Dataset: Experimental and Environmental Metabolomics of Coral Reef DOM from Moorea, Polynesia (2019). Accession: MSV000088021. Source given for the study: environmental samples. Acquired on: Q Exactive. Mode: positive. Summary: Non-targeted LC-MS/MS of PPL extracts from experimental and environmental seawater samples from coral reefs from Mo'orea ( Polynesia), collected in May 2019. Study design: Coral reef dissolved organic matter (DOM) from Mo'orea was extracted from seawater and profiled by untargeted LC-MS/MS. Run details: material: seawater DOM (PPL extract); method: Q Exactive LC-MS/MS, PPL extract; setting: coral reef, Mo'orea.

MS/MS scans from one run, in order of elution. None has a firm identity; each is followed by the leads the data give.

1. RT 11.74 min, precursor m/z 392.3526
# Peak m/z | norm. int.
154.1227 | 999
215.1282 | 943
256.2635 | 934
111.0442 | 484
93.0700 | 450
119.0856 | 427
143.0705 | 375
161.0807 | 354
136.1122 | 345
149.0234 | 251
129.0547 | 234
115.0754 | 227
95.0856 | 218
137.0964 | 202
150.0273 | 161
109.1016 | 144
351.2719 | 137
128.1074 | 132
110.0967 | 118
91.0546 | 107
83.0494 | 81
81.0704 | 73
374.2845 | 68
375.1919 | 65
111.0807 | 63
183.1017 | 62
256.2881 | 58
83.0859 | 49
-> The ion is C25H46NO2+. A better scan would help confirm this.
Peaks: m/z 81.0704 C6H9+; m/z 83.0494 C5H7O+; m/z 83.0859 C6H11+; m/z 91.0546 C7H7+; m/z 93.0700 C7H9+; m/z 95.0856 C7H11+; m/z 109.1016 C8H13+; m/z 110.0967 C7H12N+; m/z 111.0442 C6H7O2+; m/z 111.0807 C7H11O+; m/z 115.0754 C6H11O2+; m/z 119.0856 C9H11+; m/z 128.1074 C7H14NO+; m/z 136.1122 C9H14N+; m/z 137.0964 C9H13O+; m/z 154.1227 C9H16NO+; m/z 256.2635 C16H34NO+

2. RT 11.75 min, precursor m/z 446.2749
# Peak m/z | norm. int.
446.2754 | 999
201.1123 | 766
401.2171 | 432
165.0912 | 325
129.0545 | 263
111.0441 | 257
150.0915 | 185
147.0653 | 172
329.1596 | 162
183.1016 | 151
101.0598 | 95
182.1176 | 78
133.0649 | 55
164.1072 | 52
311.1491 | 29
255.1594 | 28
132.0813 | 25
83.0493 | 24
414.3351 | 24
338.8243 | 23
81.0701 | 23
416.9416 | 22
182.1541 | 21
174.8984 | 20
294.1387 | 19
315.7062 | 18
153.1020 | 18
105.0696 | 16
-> Tentative composition C22H40NO8+.
Peaks: m/z 101.0598 C5H9O2+; m/z 111.0441 C6H7O2+; m/z 133.0649 C9H9O+; m/z 147.0653 C6H11O4+; m/z 150.0915 C9H12NO+; m/z 164.1072 C10H14NO+; m/z 165.0912 C10H13O2+; m/z 182.1176 C10H16NO2+; m/z 183.1016 C10H15O3+; m/z 201.1123 C10H17O4+; m/z 329.1596 C16H25O7+; m/z 401.2171 C20H33O8+ loss of C2H7N; m/z 446.2754 C22H40NO8+ precursor

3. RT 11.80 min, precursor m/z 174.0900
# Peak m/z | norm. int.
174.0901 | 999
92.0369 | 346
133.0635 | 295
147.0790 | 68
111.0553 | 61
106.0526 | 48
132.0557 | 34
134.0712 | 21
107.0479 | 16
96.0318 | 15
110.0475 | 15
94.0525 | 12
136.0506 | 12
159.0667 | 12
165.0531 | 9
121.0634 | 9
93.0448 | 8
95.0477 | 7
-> Mass differences fit HCN to 147.0790. Fragments with one fitting formula: 134.0712 C7H8N3+, 132.0557 C7H6N3+. No confident formula. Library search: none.

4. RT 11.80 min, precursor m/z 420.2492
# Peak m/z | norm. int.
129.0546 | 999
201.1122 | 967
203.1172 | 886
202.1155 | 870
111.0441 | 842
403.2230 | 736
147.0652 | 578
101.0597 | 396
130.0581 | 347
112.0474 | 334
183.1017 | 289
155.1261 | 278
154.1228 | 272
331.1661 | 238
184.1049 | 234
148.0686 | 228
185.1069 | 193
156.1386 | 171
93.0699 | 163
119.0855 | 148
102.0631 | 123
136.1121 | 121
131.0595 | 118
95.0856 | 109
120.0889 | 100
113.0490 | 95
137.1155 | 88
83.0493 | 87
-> Mass differences fit NH3 to 403.2230. Fragments with one fitting formula: 156.1386 C9H18NO+, 154.1228 C9H16NO+, 147.0652 C6H11O4+, 136.1121 C9H14N+, 119.0855 C9H11+, 111.0441 C6H7O2+, 101.0597 C5H9O2+, 95.0856 C7H11+, 93.0699 C7H9+, 83.0493 C5H7O+. No confident formula. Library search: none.

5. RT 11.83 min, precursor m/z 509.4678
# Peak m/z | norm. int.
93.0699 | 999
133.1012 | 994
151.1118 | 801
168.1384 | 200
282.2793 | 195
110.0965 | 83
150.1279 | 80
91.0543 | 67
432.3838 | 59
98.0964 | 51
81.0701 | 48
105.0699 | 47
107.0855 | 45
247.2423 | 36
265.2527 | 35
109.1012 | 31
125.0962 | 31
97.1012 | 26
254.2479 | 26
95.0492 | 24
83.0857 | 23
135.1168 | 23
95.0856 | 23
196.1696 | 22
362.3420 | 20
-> Tentative composition C31H61N2O3+. Another ion of the same compound would help confirm this.
Peaks: m/z 81.0701 C6H9+; m/z 91.0543 C7H7+; m/z 93.0699 C7H9+; m/z 98.0964 C6H12N+; m/z 105.0699 C8H9+; m/z 107.0855 C8H11+; m/z 110.0965 C7H12N+; m/z 133.1012 C10H13+; m/z 150.1279 C10H16N+; m/z 151.1118 C10H15O+; m/z 168.1384 C10H18NO+; m/z 282.2793 C18H36NO+; m/z 432.3838 C28H50NO2+ loss of C3H11NO

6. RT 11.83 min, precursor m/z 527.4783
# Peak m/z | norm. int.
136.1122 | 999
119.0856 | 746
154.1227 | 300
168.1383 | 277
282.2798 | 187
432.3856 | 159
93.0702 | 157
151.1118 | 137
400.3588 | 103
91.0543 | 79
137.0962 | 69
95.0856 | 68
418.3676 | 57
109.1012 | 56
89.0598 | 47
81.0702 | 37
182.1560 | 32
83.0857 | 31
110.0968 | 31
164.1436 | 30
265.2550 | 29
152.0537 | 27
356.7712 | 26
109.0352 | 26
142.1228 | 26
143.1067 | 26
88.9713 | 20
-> C31H63N2O4+; most likely C31H59NO4 as [M+NH4]+. No structure assigned.
Peaks: m/z 91.0543 C7H7+; m/z 93.0702 C7H9+; m/z 95.0856 C7H11+; m/z 109.1012 C8H13+; m/z 119.0856 C9H11+; m/z 136.1122 C9H14N+; m/z 137.0962 C9H13O+; m/z 151.1118 C10H15O+; m/z 154.1227 C9H16NO+; m/z 168.1383 C10H18NO+; m/z 282.2798 C18H36NO+

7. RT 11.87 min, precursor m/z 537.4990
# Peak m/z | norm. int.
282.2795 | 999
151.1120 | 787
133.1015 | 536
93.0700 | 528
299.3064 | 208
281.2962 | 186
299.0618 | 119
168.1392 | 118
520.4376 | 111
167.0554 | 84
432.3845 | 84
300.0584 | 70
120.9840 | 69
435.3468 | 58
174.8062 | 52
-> Tentative composition C33H65N2O3+.
Peaks: m/z 93.0700 C7H9+; m/z 133.1015 C10H13+; m/z 151.1120 C10H15O+; m/z 168.1392 C10H18NO+; m/z 281.2962 C18H37N2+; m/z 282.2795 C18H36NO+; m/z 299.3064 C18H39N2O+

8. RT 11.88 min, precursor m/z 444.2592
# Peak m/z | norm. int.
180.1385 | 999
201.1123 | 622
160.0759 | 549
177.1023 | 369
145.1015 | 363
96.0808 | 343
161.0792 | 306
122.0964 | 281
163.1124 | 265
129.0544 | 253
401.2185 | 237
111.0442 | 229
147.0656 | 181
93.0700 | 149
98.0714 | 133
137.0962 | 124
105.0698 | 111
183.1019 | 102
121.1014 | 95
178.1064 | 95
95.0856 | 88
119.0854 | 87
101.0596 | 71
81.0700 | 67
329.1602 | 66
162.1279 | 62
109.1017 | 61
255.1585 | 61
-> Tentative composition C22H38NO8+. A better scan would help confirm this.
Peaks: m/z 81.0700 C6H9+; m/z 93.0700 C7H9+; m/z 95.0856 C7H11+; m/z 101.0596 C5H9O2+; m/z 105.0698 C8H9+; m/z 109.1017 C8H13+; m/z 111.0442 C6H7O2+; m/z 119.0854 C9H11+; m/z 121.1014 C9H13+; m/z 137.0962 C9H13O+; m/z 145.1015 C11H13+; m/z 147.0656 C6H11O4+; m/z 160.0759 C10H10NO+; m/z 162.1279 C11H16N+; m/z 163.1124 C11H15O+; m/z 180.1385 C11H18NO+; m/z 183.1019 C10H15O3+; m/z 201.1123 C10H17O4+; m/z 255.1585 C14H23O4+; m/z 329.1602 C16H25O7+

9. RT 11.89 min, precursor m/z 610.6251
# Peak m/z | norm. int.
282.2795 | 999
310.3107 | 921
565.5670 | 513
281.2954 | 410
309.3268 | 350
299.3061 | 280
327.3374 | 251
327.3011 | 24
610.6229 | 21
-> Tentative composition C38H80N3O2+. Another ion of the same compound would help confirm this.
Peaks: m/z 281.2954 C18H37N2+; m/z 282.2795 C18H36NO+; m/z 299.3061 C18H39N2O+; m/z 309.3268 C20H41N2+; m/z 310.3107 C20H40NO+; m/z 327.3374 C20H43N2O+; m/z 565.5670 C36H73N2O2+ loss of C2H7N; m/z 610.6229 C38H80N3O2+ precursor

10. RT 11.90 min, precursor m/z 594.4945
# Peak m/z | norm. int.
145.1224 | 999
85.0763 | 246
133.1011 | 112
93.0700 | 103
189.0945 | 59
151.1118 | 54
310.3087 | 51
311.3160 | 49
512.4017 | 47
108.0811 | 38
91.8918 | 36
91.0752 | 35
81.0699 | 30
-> C32H68NO8+; most likely C32H64O8 as [M+NH4]+. No structure assigned. Class: Organooxygen compounds. A better scan would help confirm this.
Peaks: m/z 93.0700 C7H9+; m/z 133.1011 C10H13+; m/z 145.1224 C8H17O2+; m/z 151.1118 C10H15O+
Possible structures for C32H64O8 [M+NH4]+ (probability): CCCCCCCCC=CCCCCCCCCOCCOCCOCCOCCOCCOCCOCCO, p=40%; something else, p=60%

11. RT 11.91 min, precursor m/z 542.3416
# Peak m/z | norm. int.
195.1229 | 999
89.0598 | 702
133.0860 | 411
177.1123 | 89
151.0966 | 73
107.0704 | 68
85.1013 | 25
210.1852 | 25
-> Fragments with one fitting formula: 151.0966 C6H15O4+, 133.0860 C6H13O3+, 107.0704 C4H11O3+, 89.0598 C4H9O2+. Commonly read as 133.0860 (polyethylene glycol unit), 89.0598 (polyethylene glycol unit), though other structures fit. No confident formula. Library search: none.

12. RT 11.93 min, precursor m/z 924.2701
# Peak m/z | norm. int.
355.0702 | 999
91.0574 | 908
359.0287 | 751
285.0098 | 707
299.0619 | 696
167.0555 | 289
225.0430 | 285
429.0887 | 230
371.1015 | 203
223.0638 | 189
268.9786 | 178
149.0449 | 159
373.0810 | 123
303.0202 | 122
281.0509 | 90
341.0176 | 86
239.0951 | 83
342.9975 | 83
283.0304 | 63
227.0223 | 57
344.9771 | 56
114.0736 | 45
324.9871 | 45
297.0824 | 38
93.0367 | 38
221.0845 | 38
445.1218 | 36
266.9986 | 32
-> Likely siloxane background ion.

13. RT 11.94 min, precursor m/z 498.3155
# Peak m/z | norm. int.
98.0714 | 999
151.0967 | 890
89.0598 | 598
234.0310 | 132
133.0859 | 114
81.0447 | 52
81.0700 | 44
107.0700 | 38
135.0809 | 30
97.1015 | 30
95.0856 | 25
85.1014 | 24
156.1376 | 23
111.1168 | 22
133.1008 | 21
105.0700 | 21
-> Fragments with one fitting formula: 151.0967 C6H15O4+, 133.0859 C6H13O3+, 98.0714 C4H8N3+, 89.0598 C4H9O2+, 81.0447 C4H5N2+. Commonly read as 89.0598 (polyethylene glycol unit), though other structures fit. No confident formula. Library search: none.

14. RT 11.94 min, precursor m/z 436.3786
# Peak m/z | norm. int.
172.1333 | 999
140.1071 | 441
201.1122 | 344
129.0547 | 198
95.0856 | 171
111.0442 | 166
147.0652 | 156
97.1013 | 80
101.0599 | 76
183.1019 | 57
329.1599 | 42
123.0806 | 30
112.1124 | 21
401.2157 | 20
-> C27H50NO3+; most likely C27H49NO3 as [M+H]+. No structure assigned.
Peaks: m/z 95.0856 C7H11+; m/z 97.1013 C7H13+; m/z 101.0599 C5H9O2+; m/z 111.0442 C6H7O2+; m/z 140.1071 C8H14NO+; m/z 172.1333 C9H18NO2+; m/z 183.1019 C10H15O3+

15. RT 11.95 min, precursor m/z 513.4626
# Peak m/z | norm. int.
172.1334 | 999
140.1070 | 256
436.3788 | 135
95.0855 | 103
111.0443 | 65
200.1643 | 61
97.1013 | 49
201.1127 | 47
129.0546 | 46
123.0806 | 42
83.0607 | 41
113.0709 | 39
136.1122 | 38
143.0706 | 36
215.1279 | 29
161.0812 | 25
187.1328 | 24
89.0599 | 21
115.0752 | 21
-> Tentative composition C30H61N2O4+. Another ion of the same compound would help confirm this.
Peaks: m/z 83.0607 C4H7N2+; m/z 95.0855 C7H11+; m/z 97.1013 C7H13+; m/z 111.0443 C6H7O2+; m/z 123.0806 C8H11O+; m/z 140.1070 C8H14NO+; m/z 172.1334 C9H18NO2+; m/z 200.1643 C11H22NO2+; m/z 201.1127 C10H17O4+; m/z 436.3788 C27H50NO3+ loss of C3H11NO
